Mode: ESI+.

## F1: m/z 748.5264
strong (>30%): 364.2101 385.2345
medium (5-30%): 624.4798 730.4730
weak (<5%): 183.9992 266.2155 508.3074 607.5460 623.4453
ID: Tentative composition C43H75NO7P+. Elutes at 1183 s.

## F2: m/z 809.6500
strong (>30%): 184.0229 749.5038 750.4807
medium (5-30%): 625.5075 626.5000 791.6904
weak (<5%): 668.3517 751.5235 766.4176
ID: Tentative composition C47H90N2O6P+. This scan alone may not settle the call. Much of the strong signal is not assigned to this ion. Elutes at 1271 s.

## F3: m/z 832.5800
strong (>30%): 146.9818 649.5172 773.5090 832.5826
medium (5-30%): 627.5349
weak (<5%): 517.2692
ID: Tentatively the lipid PC 38:4 (C46H84NO8P, [M+Na]+). Elutes at 1202 s.
Assigned peaks: 146.9818 = C2H5NaO4P+; 627.5349 = C41H71O4+; 773.5090 = C43H75NaO8P+; 832.5826 = C46H84NNaO8P+ precursor

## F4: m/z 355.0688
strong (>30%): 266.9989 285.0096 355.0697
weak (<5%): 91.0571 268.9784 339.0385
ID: Reads as siloxane background ion. Elutes at 1214 s.

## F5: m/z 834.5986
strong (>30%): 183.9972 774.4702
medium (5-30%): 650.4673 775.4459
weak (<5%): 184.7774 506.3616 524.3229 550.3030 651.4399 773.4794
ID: Tentative composition C48H85NO8P+. Much of the strong signal is not assigned to this ion. Elutes at 1202 s.

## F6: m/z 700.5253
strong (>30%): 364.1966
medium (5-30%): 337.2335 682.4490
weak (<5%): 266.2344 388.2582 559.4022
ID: Tentative composition C39H75NO7P+. This scan alone may not settle the call. Elutes at 1223 s.

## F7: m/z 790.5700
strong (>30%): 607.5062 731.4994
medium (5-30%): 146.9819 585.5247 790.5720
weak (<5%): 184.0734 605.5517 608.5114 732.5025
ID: Ion C44H82NNaO7P+, likely [M+Na]+ of C44H82NO7P; structure open. Class: Glycerophospholipids. Elutes at 1191 s.
Assigned peaks: 146.9819 = C2H5NaO4P+; 585.5247 = C39H69O3+; 731.4994 = C41H73NaO7P+; 790.5720 = C44H82NNaO7P+ precursor

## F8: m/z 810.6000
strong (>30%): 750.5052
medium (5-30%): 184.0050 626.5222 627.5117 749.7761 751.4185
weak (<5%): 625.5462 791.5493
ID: Tentative composition C46H85NO8P+. This scan alone may not settle the call. Much of the strong signal is not assigned to this ion. Elutes at 1259 s.

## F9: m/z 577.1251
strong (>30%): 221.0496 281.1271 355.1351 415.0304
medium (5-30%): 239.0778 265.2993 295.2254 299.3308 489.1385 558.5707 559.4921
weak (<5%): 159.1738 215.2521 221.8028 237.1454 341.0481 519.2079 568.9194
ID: Reads as siloxane background ion. This scan alone may not settle the call. Elutes at 1214 s.

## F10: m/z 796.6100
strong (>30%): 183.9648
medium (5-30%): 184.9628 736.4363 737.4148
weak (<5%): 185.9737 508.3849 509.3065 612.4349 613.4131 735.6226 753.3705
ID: Tentatively the lipid PC 38:3 (C46H86NO8P, [M+H-H2O]+). The selected precursor is its M+2 isotope peak. Elutes at 1198 s.

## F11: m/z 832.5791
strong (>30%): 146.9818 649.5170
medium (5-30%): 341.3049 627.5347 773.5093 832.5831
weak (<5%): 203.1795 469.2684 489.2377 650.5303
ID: Tentatively the lipid PC 38:4 (C46H84NO8P, [M+Na]+). Elutes at 1232 s.
Assigned peaks: 146.9818 = C2H5NaO4P+; 341.3049 = C21H41O3+; 489.2377 = C25H39NaO6P+; 773.5093 = C43H75NaO8P+; 832.5831 = C46H84NNaO8P+ precursor

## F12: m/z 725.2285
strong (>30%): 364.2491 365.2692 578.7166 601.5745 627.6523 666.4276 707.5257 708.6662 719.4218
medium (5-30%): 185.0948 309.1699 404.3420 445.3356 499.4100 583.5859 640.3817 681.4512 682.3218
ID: Tentative composition C33H41O18+. This scan alone may not settle the call. Much of the strong signal is not assigned to this ion. Elutes at 1290 s.

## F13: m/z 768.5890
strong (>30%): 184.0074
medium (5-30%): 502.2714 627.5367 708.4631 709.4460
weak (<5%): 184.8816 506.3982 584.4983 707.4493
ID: Tentative composition C44H83NO7P+. Elutes at 1206 s.
Assigned peaks: 627.5367 = C41H71O4+

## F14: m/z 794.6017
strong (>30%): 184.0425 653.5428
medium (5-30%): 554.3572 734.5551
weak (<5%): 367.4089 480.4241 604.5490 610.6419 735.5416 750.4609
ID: Tentative composition C46H85NO7P+. This scan alone may not settle the call. Elutes at 1257 s.

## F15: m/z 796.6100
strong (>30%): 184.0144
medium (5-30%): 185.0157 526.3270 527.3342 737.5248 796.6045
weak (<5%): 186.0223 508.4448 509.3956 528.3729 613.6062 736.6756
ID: Tentative composition C46H85NO7P+. The selected precursor is its M+2 isotope peak. Elutes at 1284 s.

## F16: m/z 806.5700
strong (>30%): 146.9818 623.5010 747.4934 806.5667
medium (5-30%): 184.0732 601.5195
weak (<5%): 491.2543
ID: Probably PC 36:3, C44H82NO8P, as [M+Na]+. Elutes at 1176 s.
Assigned peaks: 146.9818 = C2H5NaO4P+; 601.5195 = C39H69O4+; 747.4934 = C41H73NaO8P+; 806.5667 = C44H82NNaO8P+ precursor

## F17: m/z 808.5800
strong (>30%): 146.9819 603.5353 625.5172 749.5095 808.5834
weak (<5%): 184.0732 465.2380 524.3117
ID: Tentative composition C44H84NNaO8P+. Class: Glycerophospholipids. Elutes at 1246 s.
Assigned peaks: 146.9819 = C2H5NaO4P+; 603.5353 = C39H71O4+; 749.5095 = C41H75NaO8P+; 808.5834 = C44H84NNaO8P+ precursor

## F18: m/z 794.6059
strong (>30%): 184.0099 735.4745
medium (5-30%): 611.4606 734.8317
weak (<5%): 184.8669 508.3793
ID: Tentative composition C46H85NO7P+. This scan alone may not settle the call. Much of the strong signal is not assigned to this ion. Elutes at 1196 s.

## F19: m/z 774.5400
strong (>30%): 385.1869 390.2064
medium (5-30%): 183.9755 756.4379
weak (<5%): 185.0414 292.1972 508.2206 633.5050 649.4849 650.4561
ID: The ion is C45H77NO7P+. Class: Glycerophospholipids. This scan alone may not settle the call. Elutes at 1184 s.
Assigned peaks: 390.2064 = C25H28NO3+

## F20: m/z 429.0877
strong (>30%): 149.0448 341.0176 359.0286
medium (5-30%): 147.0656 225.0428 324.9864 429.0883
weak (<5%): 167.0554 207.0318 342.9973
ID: Reads as siloxane background ion. Elutes at 1292 s.

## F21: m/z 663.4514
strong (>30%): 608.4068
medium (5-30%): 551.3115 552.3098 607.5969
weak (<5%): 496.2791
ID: The ion is C42H64O4P+. This scan alone may not settle the call. Much of the strong signal is not assigned to this ion. Elutes at 1260 s.

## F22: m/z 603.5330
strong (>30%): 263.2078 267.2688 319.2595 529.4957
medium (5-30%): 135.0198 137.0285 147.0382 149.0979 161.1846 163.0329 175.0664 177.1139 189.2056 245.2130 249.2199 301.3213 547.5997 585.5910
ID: Tentative composition C39H71O4+. Much of the strong signal is not assigned to this ion. Elutes at 1271 s.

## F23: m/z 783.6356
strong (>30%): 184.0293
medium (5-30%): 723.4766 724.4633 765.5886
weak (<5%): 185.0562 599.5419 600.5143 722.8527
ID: Probably SM 40:3;O2, C45H87N2O6P, as [M+H]+. This scan alone may not settle the call. Elutes at 1237 s.
Assigned peaks: 184.0293 = C8H9O3P+•

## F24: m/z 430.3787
strong (>30%): 165.0910 430.3800
medium (5-30%): 164.0833 205.1223
weak (<5%): 149.0963 163.1117 164.1144 166.0939 177.0911 191.1069 206.1257 219.1383 233.1535 387.3266
ID: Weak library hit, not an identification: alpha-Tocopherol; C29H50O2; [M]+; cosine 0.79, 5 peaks. No formula scored well. Elutes at 1182 s.

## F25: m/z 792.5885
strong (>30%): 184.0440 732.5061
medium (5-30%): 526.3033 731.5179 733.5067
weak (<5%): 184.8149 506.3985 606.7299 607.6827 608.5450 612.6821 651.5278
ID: Tentative composition C46H83NO7P+. Class: Glycerophospholipids. This scan alone may not settle the call. Elutes at 1189 s.
Assigned peaks: 526.3033 = C28H47O7P+•; 732.5061 = C43H73O7P+•

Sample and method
Sample origin: Homo sapiens
MS platform: LTQ Velos ETD
Preparation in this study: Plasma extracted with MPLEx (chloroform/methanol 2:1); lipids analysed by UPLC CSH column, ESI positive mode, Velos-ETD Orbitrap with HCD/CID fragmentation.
Method: LC-MS/MS lipidomics, positive mode
Material: blood plasma
Clinical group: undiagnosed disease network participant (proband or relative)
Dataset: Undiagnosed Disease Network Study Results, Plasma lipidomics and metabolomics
